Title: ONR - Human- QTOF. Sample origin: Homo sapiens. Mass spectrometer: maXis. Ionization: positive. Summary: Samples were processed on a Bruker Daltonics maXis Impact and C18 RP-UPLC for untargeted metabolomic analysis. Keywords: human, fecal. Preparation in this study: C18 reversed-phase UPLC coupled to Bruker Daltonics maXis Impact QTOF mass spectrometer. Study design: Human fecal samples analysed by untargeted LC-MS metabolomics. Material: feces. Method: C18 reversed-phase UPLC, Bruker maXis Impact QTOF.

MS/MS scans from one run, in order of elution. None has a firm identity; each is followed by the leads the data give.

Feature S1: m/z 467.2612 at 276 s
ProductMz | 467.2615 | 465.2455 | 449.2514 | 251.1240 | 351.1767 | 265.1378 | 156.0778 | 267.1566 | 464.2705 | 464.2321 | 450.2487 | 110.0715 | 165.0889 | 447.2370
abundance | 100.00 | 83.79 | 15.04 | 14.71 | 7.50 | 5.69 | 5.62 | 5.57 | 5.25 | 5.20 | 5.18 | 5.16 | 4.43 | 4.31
Precursor loses H2O to 449.2514. No confident formula. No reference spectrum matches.

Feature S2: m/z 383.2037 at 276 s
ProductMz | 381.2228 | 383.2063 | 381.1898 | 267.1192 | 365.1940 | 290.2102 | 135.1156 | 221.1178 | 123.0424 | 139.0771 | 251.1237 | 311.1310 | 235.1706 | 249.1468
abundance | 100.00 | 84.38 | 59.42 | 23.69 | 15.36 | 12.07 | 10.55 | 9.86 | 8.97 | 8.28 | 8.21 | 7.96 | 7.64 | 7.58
Precursor loses H2O to 365.1940. No confident formula. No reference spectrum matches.

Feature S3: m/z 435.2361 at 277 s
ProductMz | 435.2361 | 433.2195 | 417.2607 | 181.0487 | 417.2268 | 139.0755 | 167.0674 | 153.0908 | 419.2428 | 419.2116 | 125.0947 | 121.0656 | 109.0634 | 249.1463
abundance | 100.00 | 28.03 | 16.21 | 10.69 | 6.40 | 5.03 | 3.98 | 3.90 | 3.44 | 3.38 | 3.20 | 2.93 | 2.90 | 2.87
Ion formula probably C22H36NaO7+. A better scan would help confirm this.

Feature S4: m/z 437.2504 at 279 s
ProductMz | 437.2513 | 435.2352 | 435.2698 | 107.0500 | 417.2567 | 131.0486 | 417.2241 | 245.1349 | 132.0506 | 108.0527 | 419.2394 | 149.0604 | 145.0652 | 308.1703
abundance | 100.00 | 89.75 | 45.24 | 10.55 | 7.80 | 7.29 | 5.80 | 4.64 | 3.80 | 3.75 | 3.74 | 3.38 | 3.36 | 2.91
Ion formula probably C22H38NaO7+. A better scan would help confirm this.

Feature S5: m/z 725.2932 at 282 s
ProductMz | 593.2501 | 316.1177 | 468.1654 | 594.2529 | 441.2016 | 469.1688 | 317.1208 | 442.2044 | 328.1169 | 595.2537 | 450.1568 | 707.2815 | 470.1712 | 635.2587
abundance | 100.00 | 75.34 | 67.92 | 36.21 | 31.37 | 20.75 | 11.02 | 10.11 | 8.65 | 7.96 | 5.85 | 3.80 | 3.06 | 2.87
Ion formula probably C37H45N2O13+. Estimated probability 0.65.
Peak assignments: 316.1177 C17H18NO5+; 328.1169 C18H18NO5+; 441.2016 C24H29N2O6+; 468.1654 C25H26NO8+; 593.2501 C32H37N2O9+

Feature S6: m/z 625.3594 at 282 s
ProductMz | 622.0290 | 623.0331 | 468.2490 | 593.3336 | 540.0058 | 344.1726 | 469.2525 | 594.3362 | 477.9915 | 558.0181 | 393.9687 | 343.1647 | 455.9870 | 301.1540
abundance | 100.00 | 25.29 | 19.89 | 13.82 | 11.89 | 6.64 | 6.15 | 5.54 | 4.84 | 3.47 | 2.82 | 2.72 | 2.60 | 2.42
Ion formula C34H49N4O7+; adduct and structure open. A better scan would help confirm this. Much of the strong signal is not assigned to this ion.

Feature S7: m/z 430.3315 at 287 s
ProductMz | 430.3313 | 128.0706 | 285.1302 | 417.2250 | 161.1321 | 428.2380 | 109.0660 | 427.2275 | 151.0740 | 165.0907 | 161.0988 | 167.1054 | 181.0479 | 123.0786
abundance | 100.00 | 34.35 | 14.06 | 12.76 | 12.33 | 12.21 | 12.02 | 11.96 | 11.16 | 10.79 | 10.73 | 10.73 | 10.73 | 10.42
Ion formula probably C27H44NO3+.

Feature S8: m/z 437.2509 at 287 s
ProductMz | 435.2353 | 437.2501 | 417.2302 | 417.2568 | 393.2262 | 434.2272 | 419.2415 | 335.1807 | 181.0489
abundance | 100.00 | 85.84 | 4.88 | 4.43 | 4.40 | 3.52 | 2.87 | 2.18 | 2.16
Ion formula probably C22H38NaO7+.

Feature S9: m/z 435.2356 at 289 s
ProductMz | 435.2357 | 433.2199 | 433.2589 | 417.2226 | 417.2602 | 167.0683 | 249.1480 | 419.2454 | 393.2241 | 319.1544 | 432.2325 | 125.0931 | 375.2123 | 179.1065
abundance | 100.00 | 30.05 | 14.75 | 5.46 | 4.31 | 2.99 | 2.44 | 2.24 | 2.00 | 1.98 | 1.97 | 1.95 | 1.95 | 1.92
Ion formula probably C22H36NaO7+.

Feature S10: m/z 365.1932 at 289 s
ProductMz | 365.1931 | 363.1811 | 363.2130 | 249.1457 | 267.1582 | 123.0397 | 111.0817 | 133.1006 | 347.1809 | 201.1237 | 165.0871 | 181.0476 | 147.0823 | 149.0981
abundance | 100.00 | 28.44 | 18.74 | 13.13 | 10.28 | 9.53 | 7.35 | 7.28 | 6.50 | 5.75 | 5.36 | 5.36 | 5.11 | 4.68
Ion formula probably C18H30NaO6+. A better scan would help confirm this.

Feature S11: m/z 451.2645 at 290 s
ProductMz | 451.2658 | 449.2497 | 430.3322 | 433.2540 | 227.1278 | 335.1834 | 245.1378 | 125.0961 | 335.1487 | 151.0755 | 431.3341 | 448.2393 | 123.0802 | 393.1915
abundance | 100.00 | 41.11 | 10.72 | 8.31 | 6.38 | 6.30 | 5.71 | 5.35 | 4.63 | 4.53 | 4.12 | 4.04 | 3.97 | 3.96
Precursor loses H2O to 433.2540. Candidate ion formulas, none certain: C20H39N2O9+ (score 0.56, explains 65%). The first would be C20H38N2O9 as [M+H]+. Under C20H39N2O9+: main product ions: 433.2540 C20H37N2O8+, 335.1834 C19H27O5+, 245.1378 C12H21O5+, 227.1278 C12H19O4+, 151.0755 C9H11O2+, 125.0961 C8H13O+, 123.0802 C8H11O+. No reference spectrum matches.

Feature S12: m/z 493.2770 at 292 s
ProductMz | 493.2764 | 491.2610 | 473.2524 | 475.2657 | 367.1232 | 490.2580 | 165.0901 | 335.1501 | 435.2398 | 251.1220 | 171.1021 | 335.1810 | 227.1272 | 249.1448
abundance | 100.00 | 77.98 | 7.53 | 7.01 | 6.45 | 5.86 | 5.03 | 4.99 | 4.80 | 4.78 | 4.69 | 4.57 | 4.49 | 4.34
Ion formula probably C25H42NaO8+.

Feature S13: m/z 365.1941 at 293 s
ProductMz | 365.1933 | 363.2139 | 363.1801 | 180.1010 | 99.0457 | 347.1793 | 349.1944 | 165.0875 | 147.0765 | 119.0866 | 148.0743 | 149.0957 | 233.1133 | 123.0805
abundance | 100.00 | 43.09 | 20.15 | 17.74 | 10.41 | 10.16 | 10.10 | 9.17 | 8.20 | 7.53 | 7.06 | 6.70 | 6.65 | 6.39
Ion formula probably C18H30NaO6+. A better scan would help confirm this.

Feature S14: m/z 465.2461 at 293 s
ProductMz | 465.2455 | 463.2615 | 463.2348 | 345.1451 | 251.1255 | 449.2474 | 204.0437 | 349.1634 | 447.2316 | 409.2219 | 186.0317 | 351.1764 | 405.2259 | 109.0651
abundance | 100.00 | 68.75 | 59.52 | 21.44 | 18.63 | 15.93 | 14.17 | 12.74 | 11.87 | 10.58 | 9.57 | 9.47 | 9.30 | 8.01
Precursor loses C2H4O2 to 405.2259. Fragments with one fitting formula: 109.0651 C7H9O+. No confident formula. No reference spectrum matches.

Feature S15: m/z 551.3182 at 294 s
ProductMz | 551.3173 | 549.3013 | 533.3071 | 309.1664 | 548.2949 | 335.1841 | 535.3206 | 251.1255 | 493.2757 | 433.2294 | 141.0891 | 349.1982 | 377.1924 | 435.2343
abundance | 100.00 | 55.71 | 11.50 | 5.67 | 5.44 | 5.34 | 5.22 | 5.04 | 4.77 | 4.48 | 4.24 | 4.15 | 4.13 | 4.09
Ion formula probably C28H48NaO9+.
